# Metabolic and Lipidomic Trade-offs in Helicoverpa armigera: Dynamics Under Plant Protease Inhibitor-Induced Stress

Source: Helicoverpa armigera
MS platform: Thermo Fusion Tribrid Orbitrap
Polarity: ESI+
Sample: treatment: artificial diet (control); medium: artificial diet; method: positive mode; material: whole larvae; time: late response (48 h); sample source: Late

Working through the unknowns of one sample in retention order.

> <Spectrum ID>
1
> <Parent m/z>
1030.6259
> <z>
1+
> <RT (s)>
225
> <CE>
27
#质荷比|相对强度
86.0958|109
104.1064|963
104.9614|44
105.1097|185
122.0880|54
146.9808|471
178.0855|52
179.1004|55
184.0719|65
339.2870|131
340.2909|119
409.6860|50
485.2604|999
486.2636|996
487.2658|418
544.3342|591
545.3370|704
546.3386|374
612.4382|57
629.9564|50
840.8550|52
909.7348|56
Fragments with one fitting formula: 104.1064 C5H14NO+, 86.0958 C5H12N+. Commonly read as 104.1064 (choline), though other structures fit.

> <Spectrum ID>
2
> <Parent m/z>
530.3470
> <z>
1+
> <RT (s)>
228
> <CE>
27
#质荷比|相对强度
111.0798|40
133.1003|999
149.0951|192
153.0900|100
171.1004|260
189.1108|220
Ion C31H48NO6+, likely [M+NH4]+ of C31H44O6; structure open. Class: Benzene and substituted derivatives. Confidence 0.89.
Peak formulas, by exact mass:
111.0798 C7H11O+
133.1003 C10H13+
149.0951 C10H13O+
153.0900 C9H13O2+
171.1004 C9H15O3+
189.1108 C9H17O4+

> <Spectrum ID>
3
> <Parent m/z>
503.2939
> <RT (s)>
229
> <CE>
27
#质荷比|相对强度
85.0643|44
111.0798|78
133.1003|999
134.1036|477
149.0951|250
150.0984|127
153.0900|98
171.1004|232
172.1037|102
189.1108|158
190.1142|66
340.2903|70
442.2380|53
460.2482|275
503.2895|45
Likely the lipid LPE 18:1 (C23H46NO7P, [M+Na]+). What was isolated is the M+1 isotope of that ion. Confidence 0.75. The spectrum may be mixed.

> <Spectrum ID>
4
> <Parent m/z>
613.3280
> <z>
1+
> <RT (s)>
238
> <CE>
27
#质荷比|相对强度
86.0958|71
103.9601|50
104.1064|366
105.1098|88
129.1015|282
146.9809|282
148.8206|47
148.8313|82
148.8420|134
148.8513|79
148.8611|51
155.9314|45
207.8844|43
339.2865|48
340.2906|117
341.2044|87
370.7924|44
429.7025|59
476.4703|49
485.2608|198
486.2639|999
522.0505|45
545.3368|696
Tentative formulas, best first: C37H45N2O6+ (55% of fragment height). Fragments with one fitting formula: 129.1015 C6H13N2O+, 104.1064 C5H14NO+, 86.0958 C5H12N+. Commonly read as 104.1064 (choline), though other structures fit.

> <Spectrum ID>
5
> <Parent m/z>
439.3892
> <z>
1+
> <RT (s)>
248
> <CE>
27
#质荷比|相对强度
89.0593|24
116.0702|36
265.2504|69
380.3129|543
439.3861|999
Tentative formulas, best first: C26H51N2O3+ (75% of fragment height). Top candidate: [M+H]+ of C26H50N2O3. Under C26H51N2O3+: fragment formulas: 380.3129 C23H42NO3+, 265.2504 C18H33O+, 116.0702 C5H10NO2+. Mass differences fit C3H9N to 380.3129.

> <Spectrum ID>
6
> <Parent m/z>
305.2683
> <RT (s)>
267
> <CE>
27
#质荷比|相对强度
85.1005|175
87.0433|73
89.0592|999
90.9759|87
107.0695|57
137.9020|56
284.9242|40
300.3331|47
Ion formula probably C17H37O4+. The call may need more than this one scan. Confidence 0.82.
Peak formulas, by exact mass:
85.1005 C6H13+
87.0433 C4H7O2+
107.0695 C4H11O3+
Structure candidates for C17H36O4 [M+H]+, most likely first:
0.09 2-[2-(2-undecoxyethoxy)ethoxy]ethanol, CCCCCCCCCCCOCCOCCOCCO
0.05 2-[2-[2-(8-methyldecoxy)ethoxy]ethoxy]ethanol, CCC(C)CCCCCCCOCCOCCOCCO
0.86 something else

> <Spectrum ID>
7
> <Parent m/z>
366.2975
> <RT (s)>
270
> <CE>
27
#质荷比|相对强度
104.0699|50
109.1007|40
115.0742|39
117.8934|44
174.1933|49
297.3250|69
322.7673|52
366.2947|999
Composition C20H41NNaO3+; not identified further. Another ion of the same compound would help confirm this.

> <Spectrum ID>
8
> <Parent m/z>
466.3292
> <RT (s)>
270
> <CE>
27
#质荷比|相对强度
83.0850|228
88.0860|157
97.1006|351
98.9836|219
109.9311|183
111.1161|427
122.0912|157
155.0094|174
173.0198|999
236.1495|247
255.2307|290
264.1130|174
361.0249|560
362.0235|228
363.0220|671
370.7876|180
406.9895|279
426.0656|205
Fragments with one fitting formula: 111.1161 C8H15+, 97.1006 C7H13+, 88.0860 C3H10N3+, 83.0850 C6H11+.

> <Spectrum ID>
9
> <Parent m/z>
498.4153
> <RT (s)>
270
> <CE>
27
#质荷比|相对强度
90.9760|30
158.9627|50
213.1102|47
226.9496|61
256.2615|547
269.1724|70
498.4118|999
Ion formula probably C29H56NO5+. The call may need more than this one scan. Confidence 0.83.
Peak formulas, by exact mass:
213.1102 C11H17O4+
256.2615 C16H34NO+
269.1724 C15H25O4+
498.4118 precursor

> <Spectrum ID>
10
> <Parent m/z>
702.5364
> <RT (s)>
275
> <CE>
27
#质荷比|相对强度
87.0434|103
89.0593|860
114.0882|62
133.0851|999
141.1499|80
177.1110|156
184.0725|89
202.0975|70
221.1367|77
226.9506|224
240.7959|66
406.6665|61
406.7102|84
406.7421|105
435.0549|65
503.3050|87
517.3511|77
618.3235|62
Ion formula probably C35H76NO12+. Confidence 0.58.
Peak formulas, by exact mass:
87.0434 C4H7O2+
89.0593 C4H9O2+
133.0851 C6H13O3+
177.1110 C8H17O4+
221.1367 C10H21O5+
503.3050 C22H47O12+
Structure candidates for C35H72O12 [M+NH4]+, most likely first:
0.34 CCCCCCCCCCCCCOCCOCCOCCOCCOCCOCCOCCOCCOCCOCCOCCO
0.66 something else

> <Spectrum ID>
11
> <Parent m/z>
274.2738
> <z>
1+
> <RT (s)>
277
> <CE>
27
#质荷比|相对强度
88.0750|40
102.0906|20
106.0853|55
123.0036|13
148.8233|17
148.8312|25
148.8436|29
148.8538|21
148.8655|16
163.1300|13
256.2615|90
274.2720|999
Tentatively Lauryldiethanolamine, CCCCCCCCCCCCN(CCO)CCO or a related isomer (C16H35NO2, [M+H]+). Confidence 0.53.
Peak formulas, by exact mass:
88.0750 C4H10NO+
102.0906 C5H12NO+
106.0853 C4H12NO2+
256.2615 C16H34NO+ loss of H2O
274.2720 precursor
Structure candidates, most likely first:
0.48 Lauryldiethanolamine, CCCCCCCCCCCCN(CCO)CCO as [M+H]+
0.22 Palmitic acid, CCCCCCCCCCCCCCCC(=O)O as [M+NH4]+
0.30 something else

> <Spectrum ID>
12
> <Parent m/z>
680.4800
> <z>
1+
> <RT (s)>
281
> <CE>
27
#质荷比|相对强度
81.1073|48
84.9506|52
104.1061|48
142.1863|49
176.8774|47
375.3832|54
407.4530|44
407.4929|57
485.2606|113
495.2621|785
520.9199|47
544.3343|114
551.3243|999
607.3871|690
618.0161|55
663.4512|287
Tentatively Tris(2,4-di-tert-butylphenyl)phosphate, CC(C)(C)c1ccc(OP(=O)(Oc2ccc(C(C)(C)C)cc2C(C)(C)C)Oc2ccc(C(C)(C)C)cc2C(C)(C)C)c(C(C)(C)C)c1 (C42H63O4P, [M+NH4]+). Class: Organic phosphoric acids and derivatives. Confidence 0.61.
Peak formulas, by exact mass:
495.2621 C30H40O4P+
551.3243 C34H48O4P+
607.3871 C38H56O4P+ loss of C4H11N
663.4512 C42H64O4P+ loss of NH3
Structure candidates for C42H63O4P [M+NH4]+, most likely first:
0.61 Tris(2,4-di-tert-butylphenyl)phosphate, CC(C)(C)c1ccc(OP(=O)(Oc2ccc(C(C)(C)C)cc2C(C)(C)C)Oc2ccc(C(C)(C)C)cc2C(C)(C)C)c(C(C)(C)C)c1
0.39 something else

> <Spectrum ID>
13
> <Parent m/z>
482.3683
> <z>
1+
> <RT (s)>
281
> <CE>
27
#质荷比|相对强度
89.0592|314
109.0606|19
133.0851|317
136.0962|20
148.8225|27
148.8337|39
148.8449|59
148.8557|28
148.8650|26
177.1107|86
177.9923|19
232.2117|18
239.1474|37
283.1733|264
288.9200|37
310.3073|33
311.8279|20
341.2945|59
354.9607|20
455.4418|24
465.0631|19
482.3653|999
Ion formula probably C24H52NO8+. The call may need more than this one scan. Confidence 0.81. The spectrum may be mixed.
Peak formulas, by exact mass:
89.0592 C4H9O2+
133.0851 C6H13O3+
177.1107 C8H17O4+
239.1474 C10H23O6+
283.1733 C12H27O7+
482.3653 precursor
Structure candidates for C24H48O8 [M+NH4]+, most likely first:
0.12 3,6,9,12,15,18-Hexaoxatriacontanoic acid, CCCCCCCCCCCCOCCOCCOCCOCCOCCOCC(=O)O
0.06 CCCCCCCCCCCCOC(=O)COCCOCCOCCOCCOCCO (in silico)
0.82 something else

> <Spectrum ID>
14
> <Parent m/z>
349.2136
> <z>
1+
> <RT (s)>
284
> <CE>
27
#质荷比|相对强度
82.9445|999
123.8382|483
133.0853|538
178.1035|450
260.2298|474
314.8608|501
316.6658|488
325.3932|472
Composition C19H34KO3+; not identified further. Another ion of the same compound would help confirm this. Some main peaks are unassigned, so the spectrum may be mixed.

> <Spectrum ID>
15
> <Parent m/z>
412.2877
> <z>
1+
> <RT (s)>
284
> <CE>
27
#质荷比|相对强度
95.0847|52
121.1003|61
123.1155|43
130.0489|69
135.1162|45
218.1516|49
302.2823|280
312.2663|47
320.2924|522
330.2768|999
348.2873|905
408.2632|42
Ion formula probably C23H42NO3S+. Confidence 0.54.
Peak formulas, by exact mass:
95.0847 C7H11+
121.1003 C9H13+
123.1155 C9H15+
130.0489 C5H8NO3+
135.1162 C10H15+
302.2823 C21H36N+
312.2663 C22H34N+
320.2924 C21H38NO+ loss of C2H4O2S
330.2768 C22H36NO+ loss of CH6O2S
348.2873 C22H38NO2+ loss of CH4OS

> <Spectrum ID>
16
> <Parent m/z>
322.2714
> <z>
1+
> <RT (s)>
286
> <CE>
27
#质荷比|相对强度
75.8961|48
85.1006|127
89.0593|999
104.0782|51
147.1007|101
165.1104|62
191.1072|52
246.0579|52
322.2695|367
Likely Palmitoylethanolamide, CCCCCCCCCCCCCCCC(=O)NCCO or a close isomer (C18H37NO2, [M+Na]+). Class: Organonitrogen compounds. Another ion of the same compound would help confirm this. Confidence 0.71.
Peak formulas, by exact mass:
85.1006 C6H13+
322.2695 precursor
